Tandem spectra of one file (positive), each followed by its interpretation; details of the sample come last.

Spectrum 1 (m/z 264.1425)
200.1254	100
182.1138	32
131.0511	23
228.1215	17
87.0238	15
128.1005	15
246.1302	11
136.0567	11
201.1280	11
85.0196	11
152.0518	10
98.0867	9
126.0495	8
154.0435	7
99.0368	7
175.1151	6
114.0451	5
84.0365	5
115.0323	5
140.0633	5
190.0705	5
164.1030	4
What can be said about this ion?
Ion formula probably C11H22NO6+. This scan alone may not settle the call. RT 1.1 min.

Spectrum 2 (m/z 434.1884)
434.1869	100	precursor
201.0657	46
169.0928	39
127.0815	16
272.1414	15	C12H22N3O2S+ (C5H10N2O2S lost)
323.1541	15	C15H23N4O2S+ (C2H9NO2S lost)
392.1754	14
240.1675	12	C7H22N5O4+ (C10H10S2 lost)
306.1278	12	C15H20N3O2S+ (C2H12N2O2S lost)
416.1796	11	C17H30N5O3S2+ (H2O lost)
218.0883	10	C6H12N5O4+
289.1652	9
152.0515	9
304.1100	9
374.1707	7
112.0315	7
137.0391	6
159.0543	6	C7H5N5+•
252.0848	6
257.1940	6
173.0697	5	C8H7N5+•
146.0231	5
Identity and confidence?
Ion formula probably C17H32N5O4S2+. (p = 0.53). RT 1.1 min.

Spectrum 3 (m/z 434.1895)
434.1881	100	precursor
169.0927	44
201.0664	30
127.0805	28
392.1788	22	C15H30N5O3S2+ (C2H2O lost)
323.1567	12	C12H27N4O2S2+ (C5H5NO2 lost)
257.1940	10
306.1302	9	C12H24N3O2S2+ (C5H8N2O2 lost)
417.1686	9
416.1763	8	C17H30N5O3S2+ (H2O lost)
272.1419	8	C12H22N3O2S+ (C5H10N2O2S lost)
374.1646	8
240.1701	7	C12H22N3O2+ (C5H10N2O2S2 lost)
246.1237	7
146.1594	7
112.0314	6
235.0565	6
289.1635	6
347.1576	6	C14H27N4O2S2+ (C3H5NO2 lost)
152.0522	6	C8H10NS+
137.0423	5	C8H9S+
301.1697	5	C13H25N4O2S+ (C4H7NO2S lost)
Best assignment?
Ion formula probably C17H32N5O4S2+. This scan alone may not settle the call. (p = 0.66). RT 1.2 min.

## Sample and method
Organism: Kyphosus vaigiensis
Mass spectrometer: maXis
Preparation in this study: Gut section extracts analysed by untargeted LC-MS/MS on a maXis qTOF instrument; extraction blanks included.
Material: gut (foregut or midgut)
Setting: farmed
Treatment: Sargassum diet
Data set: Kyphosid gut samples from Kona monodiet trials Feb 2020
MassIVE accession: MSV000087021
